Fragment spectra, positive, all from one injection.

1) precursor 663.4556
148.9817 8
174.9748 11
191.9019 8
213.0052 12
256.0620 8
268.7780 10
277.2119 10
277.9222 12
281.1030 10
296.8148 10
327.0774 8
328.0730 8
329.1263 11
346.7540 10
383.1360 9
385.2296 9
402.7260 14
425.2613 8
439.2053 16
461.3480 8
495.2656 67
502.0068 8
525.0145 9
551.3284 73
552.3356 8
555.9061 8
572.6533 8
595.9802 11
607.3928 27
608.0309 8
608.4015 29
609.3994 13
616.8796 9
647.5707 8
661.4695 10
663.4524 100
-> Ion C42H64O4P+, likely [M+H]+ of C42H63O4P; structure open. Likely class: Organic phosphoric acids and derivatives. (p = 0.79). Eluted at 381 s.
Assigned peaks: 329.1263 = C19H22O3P+; 383.1360 = C22H24O4P+; 439.2053 = C26H32O4P+; 495.2656 = C30H40O4P+; 551.3284 = C34H48O4P+; 607.3928 = C38H56O4P+; 609.3994 = C38H58O4P+; 663.4524 = precursor
Structure candidates for C42H63O4P [M+H]+, most likely first: Tris(2,4-di-tert-butylphenyl)phosphate, CC(C)(C)c1ccc(OP(=O)(Oc2ccc(C(C)(C)C)cc2C(C)(C)C)Oc2ccc(C(C)(C)C)cc2C(C)(C)C)c(C(C)(C)C)c1, p=0.45; tris(2,6-ditert-butylphenyl) phosphate, CC(C)(C)c1cccc(C(C)(C)C)c1OP(=O)(Oc1c(C(C)(C)C)cccc1C(C)(C)C)Oc1c(C(C)(C)C)cccc1C(C)(C)C, p=0.05; tris(2,5-ditert-butylphenyl) phosphate, CC(C)(C)c1ccc(C(C)(C)C)c(OP(=O)(Oc2cc(C(C)(C)C)ccc2C(C)(C)C)Oc2cc(C(C)(C)C)ccc2C(C)(C)C)c1, p=0.05; not listed, p=0.45

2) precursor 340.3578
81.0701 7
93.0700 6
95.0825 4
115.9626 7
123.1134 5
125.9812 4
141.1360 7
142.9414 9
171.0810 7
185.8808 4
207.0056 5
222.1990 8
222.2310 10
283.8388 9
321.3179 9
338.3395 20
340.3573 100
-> Ion formula probably C22H46NO+. A better scan would help confirm this. Eluted at 381 s.

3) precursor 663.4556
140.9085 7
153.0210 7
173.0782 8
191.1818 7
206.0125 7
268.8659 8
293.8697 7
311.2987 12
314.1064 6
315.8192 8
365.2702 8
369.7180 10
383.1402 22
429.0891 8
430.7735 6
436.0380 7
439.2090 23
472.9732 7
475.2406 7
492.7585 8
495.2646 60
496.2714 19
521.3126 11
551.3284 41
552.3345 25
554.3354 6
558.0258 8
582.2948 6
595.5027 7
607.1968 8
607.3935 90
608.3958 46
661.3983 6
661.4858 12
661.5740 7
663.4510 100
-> Ion C42H64O4P+, likely [M+H]+ of C42H63O4P; structure open. Likely class: Organic phosphoric acids and derivatives. (p = 0.80). Eluted at 381 s.
Assigned peaks: 383.1402 = C22H24O4P+; 495.2646 = C30H40O4P+; 521.3126 = C33H46O3P+; 551.3284 = C34H48O4P+; 607.3935 = C38H56O4P+; 663.4510 = precursor
Structure candidates for C42H63O4P [M+H]+, most likely first: Tris(2,4-di-tert-butylphenyl)phosphate, CC(C)(C)c1ccc(OP(=O)(Oc2ccc(C(C)(C)C)cc2C(C)(C)C)Oc2ccc(C(C)(C)C)cc2C(C)(C)C)c(C(C)(C)C)c1, p=0.23; tris(2,6-ditert-butylphenyl) phosphate, CC(C)(C)c1cccc(C(C)(C)C)c1OP(=O)(Oc1c(C(C)(C)C)cccc1C(C)(C)C)Oc1c(C(C)(C)C)cccc1C(C)(C)C, p=0.04; not listed, p=0.73

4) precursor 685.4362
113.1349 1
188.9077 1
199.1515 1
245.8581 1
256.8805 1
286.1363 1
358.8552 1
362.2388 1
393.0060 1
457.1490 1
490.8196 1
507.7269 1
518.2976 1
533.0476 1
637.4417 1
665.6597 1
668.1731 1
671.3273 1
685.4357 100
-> Ion formula C42H63NaO4P+; adduct and structure open. Another ion of the same compound would help confirm this. Eluted at 382 s.

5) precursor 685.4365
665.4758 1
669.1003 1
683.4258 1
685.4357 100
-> Ion formula C42H63NaO4P+; adduct and structure open. Another ion of the same compound would help confirm this. Eluted at 383 s.

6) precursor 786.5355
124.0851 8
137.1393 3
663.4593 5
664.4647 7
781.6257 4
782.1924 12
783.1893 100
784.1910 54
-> Ion formula probably C42H77NO10P+. A better scan would help confirm this. Much of the strong signal is not assigned to this ion. Eluted at 385 s.

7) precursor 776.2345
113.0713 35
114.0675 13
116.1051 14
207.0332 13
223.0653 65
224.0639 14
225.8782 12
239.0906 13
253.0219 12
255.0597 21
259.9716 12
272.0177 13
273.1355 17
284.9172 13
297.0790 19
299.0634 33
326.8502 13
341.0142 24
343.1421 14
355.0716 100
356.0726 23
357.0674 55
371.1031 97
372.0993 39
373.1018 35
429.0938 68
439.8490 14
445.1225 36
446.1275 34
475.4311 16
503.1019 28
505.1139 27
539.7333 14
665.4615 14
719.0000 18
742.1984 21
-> Reads as siloxane background ion. A better scan would help confirm this. (p = 0.93). Eluted at 387 s.

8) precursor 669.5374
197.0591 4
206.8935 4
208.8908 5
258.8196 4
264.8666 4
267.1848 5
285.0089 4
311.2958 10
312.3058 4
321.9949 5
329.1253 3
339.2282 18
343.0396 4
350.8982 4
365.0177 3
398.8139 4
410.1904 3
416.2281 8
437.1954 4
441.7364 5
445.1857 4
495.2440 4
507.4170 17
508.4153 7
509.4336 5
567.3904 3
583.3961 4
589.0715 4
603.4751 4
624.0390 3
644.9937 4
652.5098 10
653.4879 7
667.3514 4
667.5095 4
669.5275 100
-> Mass differences fit NH3 to 652.5098. Tentative formulas, best first: C38H73N2O7+ (52% of fragment height). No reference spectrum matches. Eluted at 399 s.

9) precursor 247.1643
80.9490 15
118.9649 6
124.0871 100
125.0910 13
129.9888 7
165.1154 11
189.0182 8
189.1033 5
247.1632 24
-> Ion formula probably C12H19N6+. A better scan would help confirm this. (p = 0.86). Eluted at 407 s.
Assigned peaks: 124.0871 = C6H10N3+; 247.1632 = precursor

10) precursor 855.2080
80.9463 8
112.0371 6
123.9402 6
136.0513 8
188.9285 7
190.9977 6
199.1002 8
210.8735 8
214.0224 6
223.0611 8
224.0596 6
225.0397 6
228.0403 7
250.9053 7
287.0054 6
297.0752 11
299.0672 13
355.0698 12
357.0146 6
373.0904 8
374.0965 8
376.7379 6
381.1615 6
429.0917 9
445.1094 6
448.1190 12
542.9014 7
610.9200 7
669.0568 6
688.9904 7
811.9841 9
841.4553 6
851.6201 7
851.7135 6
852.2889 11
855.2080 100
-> Ion formula probably C42H40NaO18+. A better scan would help confirm this. (p = 0.75). Eluted at 409 s.
Assigned peaks: 223.0611 = C11H11O5+; 225.0397 = C10H9O6+; 855.2080 = precursor

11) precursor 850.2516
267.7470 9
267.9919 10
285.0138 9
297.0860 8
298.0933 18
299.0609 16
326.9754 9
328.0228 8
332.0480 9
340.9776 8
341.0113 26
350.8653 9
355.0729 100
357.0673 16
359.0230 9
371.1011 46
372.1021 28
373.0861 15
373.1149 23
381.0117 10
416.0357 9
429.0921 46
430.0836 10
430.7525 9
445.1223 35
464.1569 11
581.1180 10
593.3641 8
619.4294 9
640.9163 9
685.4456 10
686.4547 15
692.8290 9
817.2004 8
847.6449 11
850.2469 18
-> Reads as siloxane background ion. A better scan would help confirm this. (p = 0.93). Eluted at 411 s.

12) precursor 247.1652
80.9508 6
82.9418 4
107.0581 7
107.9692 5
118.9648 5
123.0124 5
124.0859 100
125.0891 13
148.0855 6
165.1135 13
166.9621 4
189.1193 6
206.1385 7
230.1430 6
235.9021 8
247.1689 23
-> Ion formula probably C12H19N6+. A better scan would help confirm this. (p = 0.90). Eluted at 414 s.
Assigned peaks: 124.0859 = C6H10N3+; 148.0855 = C8H10N3+; 165.1135 = C8H13N4+; 206.1385 = C10H16N5+

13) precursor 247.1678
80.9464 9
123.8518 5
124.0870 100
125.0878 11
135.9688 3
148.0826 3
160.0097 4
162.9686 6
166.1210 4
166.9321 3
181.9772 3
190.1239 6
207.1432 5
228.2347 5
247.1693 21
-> Ion formula C12H19N6+; adduct and structure open. A better scan would help confirm this. (p = 0.97). Eluted at 421 s.
Assigned peaks: 124.0870 = C6H10N3+

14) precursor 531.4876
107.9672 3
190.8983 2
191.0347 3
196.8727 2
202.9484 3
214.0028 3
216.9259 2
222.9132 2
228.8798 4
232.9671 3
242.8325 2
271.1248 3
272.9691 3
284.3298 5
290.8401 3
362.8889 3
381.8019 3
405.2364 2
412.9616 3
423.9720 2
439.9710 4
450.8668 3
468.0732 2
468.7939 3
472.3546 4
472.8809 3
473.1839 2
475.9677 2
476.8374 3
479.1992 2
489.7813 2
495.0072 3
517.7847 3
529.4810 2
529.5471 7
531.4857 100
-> Ion formula C32H64N2NaO2+; adduct and structure open. Another ion of the same compound would help confirm this. Eluted at 424 s.

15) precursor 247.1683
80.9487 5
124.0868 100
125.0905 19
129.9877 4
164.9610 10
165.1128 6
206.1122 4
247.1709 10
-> Ion formula C12H19N6+; adduct and structure open. A better scan would help confirm this. (p = 0.93). Eluted at 424 s.
Assigned peaks: 124.0868 = C6H10N3+; 165.1128 = C8H13N4+

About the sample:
Sample origin: Homo sapiens
MS platform: maXis
Run details: run type: standard
Dataset: DrugMetabolism
